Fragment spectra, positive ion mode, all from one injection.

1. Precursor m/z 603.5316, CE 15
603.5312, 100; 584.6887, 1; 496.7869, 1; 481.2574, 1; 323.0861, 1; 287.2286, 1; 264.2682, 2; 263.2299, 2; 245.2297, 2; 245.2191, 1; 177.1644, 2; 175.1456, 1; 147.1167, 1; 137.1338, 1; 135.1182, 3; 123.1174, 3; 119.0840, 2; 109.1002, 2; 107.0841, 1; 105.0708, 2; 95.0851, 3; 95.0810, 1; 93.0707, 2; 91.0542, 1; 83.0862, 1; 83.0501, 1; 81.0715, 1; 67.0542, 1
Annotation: No confident match or formula. RT 13.8 min.

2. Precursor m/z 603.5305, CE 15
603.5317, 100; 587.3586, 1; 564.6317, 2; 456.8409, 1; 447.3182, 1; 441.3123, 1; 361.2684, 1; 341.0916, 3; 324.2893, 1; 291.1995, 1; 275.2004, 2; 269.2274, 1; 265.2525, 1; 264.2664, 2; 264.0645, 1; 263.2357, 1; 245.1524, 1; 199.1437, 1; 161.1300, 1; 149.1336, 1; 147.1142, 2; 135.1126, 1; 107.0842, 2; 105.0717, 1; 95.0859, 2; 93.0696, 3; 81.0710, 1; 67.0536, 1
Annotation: No annotation. RT 13.8 min.

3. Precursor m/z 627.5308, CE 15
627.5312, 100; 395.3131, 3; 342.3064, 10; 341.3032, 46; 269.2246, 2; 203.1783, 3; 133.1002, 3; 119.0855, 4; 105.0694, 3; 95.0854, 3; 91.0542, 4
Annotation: Tentative composition C41H71O4+. RT 13.9 min.
Peaks: m/z 627.5312 precursor; m/z 395.3131 C24H43O4+; m/z 341.3032 C21H41O3+; m/z 269.2246 C20H29+; m/z 203.1783 C15H23+; m/z 133.1002 C10H13+; m/z 119.0855 C9H11+; m/z 105.0694 C8H9+; m/z 95.0854 C7H11+; m/z 91.0542 C7H7+

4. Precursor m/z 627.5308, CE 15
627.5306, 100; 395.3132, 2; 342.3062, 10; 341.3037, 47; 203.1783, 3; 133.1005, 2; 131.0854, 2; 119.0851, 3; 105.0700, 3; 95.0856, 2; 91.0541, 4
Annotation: Tentative composition C41H71O4+. RT 13.9 min.
Peaks: m/z 627.5306 precursor; m/z 395.3132 C24H43O4+; m/z 341.3037 C21H41O3+; m/z 203.1783 C15H23+; m/z 133.1005 C10H13+; m/z 131.0854 C10H11+; m/z 119.0851 C9H11+; m/z 105.0700 C8H9+; m/z 95.0856 C7H11+; m/z 91.0541 C7H7+

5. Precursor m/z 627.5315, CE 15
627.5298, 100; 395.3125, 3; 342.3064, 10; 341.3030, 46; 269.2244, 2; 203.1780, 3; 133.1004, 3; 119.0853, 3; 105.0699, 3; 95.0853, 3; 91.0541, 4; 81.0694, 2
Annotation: Tentative composition C41H71O4+. RT 13.8 min.
Peaks: m/z 627.5298 precursor; m/z 395.3125 C24H43O4+; m/z 341.3030 C21H41O3+; m/z 269.2244 C20H29+; m/z 203.1780 C15H23+; m/z 133.1004 C10H13+; m/z 119.0853 C9H11+; m/z 105.0699 C8H9+; m/z 95.0853 C7H11+; m/z 91.0541 C7H7+; m/z 81.0694 C6H9+

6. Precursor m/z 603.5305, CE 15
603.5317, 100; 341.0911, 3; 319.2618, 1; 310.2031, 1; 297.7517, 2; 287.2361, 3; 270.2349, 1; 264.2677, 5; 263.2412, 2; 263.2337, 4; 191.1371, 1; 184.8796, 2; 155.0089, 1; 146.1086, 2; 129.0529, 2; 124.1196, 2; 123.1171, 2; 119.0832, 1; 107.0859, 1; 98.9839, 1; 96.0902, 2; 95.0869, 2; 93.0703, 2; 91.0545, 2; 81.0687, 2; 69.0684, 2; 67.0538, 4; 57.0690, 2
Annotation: Ranked ion formulas (unconfirmed): C34H71N2O6+ (72% of fragment height). RT 13.8 min.

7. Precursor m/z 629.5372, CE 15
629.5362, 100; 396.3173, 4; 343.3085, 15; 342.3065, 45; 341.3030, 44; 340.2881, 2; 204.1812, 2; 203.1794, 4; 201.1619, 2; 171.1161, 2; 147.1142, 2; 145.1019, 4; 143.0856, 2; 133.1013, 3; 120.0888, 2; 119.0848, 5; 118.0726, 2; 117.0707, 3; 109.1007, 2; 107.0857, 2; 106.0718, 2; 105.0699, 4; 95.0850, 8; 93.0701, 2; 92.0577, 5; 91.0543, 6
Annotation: Tentative composition C41H71O4+. The selected precursor is its M+2 isotope peak. RT 13.8 min.

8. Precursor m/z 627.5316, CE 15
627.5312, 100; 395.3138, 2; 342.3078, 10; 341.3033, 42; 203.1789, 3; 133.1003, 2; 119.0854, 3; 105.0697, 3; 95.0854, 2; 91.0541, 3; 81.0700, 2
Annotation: Tentative composition C41H71O4+. RT 13.9 min.
Peaks: m/z 627.5312 precursor; m/z 395.3138 C24H43O4+; m/z 341.3033 C21H41O3+; m/z 203.1789 C15H23+; m/z 133.1003 C10H13+; m/z 119.0854 C9H11+; m/z 105.0697 C8H9+; m/z 95.0854 C7H11+; m/z 91.0541 C7H7+; m/z 81.0700 C6H9+

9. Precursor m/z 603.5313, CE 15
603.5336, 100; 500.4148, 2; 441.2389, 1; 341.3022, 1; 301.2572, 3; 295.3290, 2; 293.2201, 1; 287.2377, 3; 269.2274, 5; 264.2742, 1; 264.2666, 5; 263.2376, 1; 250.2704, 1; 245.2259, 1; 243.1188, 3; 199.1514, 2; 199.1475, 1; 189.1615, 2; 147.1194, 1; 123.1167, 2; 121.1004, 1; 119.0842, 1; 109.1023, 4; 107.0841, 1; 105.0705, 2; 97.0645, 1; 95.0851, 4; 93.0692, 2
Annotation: Ranked ion formulas (unconfirmed): C34H71N2O6+ (83% of fragment height). RT 13.9 min.

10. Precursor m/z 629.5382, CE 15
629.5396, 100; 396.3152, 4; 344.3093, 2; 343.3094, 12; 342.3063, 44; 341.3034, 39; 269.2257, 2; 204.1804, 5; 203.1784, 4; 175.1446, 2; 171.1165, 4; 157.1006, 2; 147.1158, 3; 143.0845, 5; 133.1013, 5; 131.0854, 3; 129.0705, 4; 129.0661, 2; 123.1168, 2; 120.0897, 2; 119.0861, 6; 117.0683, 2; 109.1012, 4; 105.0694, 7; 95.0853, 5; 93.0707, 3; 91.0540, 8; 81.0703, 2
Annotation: Tentative composition C41H71O4+. The selected precursor is its M+2 isotope peak. (p = 0.59). RT 13.8 min.

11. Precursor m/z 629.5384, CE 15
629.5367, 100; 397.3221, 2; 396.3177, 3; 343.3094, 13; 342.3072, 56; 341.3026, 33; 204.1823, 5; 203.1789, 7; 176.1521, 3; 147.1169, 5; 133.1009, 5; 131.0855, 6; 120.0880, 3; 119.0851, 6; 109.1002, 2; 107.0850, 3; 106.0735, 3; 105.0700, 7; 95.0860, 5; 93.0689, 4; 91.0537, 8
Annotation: Tentative composition C41H71O4+. The selected precursor is its M+2 isotope peak. RT 13.9 min.

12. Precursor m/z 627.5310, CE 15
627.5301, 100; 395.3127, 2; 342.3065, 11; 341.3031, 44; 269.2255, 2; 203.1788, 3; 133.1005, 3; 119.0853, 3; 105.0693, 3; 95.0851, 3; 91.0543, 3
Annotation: Tentative composition C41H71O4+. RT 13.8 min.
Peaks: m/z 627.5301 precursor; m/z 395.3127 C24H43O4+; m/z 341.3031 C21H41O3+; m/z 269.2255 C20H29+; m/z 203.1788 C15H23+; m/z 133.1005 C10H13+; m/z 119.0853 C9H11+; m/z 105.0693 C8H9+; m/z 95.0851 C7H11+; m/z 91.0543 C7H7+

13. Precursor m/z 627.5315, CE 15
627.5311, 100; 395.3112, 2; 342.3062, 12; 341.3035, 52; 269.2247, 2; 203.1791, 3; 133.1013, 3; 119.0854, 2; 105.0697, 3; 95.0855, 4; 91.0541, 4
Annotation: Tentative composition C41H71O4+. RT 13.8 min.
Peaks: m/z 627.5311 precursor; m/z 395.3112 C24H43O4+; m/z 341.3035 C21H41O3+; m/z 269.2247 C20H29+; m/z 203.1791 C15H23+; m/z 133.1013 C10H13+; m/z 119.0854 C9H11+; m/z 105.0697 C8H9+; m/z 95.0855 C7H11+; m/z 91.0541 C7H7+

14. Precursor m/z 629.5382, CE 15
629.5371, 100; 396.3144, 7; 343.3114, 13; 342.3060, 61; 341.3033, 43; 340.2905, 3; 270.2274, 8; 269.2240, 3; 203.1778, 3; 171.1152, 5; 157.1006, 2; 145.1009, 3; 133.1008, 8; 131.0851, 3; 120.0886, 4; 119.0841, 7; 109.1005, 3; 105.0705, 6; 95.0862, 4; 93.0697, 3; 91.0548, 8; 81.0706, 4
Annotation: Tentative composition C41H71O4+. The selected precursor is its M+2 isotope peak. RT 13.8 min.

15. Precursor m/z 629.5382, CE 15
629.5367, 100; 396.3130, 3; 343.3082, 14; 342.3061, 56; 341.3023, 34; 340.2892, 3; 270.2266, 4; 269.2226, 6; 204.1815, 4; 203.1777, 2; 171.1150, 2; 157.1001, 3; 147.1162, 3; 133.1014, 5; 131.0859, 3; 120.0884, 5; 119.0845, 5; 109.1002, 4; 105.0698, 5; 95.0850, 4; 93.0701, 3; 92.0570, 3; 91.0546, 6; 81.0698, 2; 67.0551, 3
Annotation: Tentative composition C41H71O4+. The selected precursor is its M+2 isotope peak. RT 13.9 min.

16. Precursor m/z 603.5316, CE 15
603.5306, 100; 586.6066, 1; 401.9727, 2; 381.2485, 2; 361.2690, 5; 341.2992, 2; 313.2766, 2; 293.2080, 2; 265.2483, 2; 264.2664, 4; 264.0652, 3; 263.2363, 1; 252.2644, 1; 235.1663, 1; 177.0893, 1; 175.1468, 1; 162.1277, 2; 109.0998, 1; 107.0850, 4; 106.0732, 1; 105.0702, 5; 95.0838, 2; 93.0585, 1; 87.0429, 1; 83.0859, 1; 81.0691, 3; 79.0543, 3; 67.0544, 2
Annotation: Tentative composition C39H71O4+. The call may need more than this one scan. (p = 0.51). RT 13.8 min.
Peaks: m/z 603.5306 precursor; m/z 361.2690 C23H37O3+; m/z 293.2080 C18H29O3+; m/z 265.2483 C18H33O+; m/z 263.2363 C18H31O+; m/z 235.1663 C15H23O2+; m/z 177.0893 C11H13O2+; m/z 175.1468 C13H19+; m/z 109.0998 C8H13+; m/z 107.0850 C8H11+; m/z 105.0702 C8H9+; m/z 95.0838 C7H11+; m/z 87.0429 C4H7O2+; m/z 83.0859 C6H11+; m/z 81.0691 C6H9+; m/z 79.0543 C6H7+; m/z 67.0544 C5H7+

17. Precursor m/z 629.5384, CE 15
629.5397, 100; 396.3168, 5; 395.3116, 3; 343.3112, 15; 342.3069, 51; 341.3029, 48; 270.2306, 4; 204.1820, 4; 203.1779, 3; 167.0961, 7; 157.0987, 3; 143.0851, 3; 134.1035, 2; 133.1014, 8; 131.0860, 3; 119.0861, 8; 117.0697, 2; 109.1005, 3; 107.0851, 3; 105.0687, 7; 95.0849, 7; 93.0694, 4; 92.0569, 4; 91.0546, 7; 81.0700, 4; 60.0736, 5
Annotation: Tentative composition C41H71O4+. The selected precursor is its M+2 isotope peak. (p = 0.67). RT 13.9 min.

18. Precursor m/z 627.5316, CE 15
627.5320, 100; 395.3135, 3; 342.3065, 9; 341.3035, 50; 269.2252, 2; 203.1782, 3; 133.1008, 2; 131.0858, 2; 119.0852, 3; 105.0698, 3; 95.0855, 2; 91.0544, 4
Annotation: Tentative composition C41H71O4+. RT 13.9 min.
Peaks: m/z 627.5320 precursor; m/z 395.3135 C24H43O4+; m/z 341.3035 C21H41O3+; m/z 269.2252 C20H29+; m/z 203.1782 C15H23+; m/z 133.1008 C10H13+; m/z 131.0858 C10H11+; m/z 119.0852 C9H11+; m/z 105.0698 C8H9+; m/z 95.0855 C7H11+; m/z 91.0544 C7H7+

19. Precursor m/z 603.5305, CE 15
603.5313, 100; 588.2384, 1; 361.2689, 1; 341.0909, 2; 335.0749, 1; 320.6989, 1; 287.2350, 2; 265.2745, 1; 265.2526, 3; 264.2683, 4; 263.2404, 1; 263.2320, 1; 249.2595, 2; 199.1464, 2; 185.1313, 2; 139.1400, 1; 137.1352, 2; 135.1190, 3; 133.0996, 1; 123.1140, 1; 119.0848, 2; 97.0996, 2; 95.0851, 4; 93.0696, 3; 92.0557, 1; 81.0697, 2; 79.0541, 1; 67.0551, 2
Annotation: Ranked ion formulas (unconfirmed): C34H71N2O6+ (68% of fragment height). RT 13.9 min.

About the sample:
Mass spectrometer: Waters SYNAPT G2-S
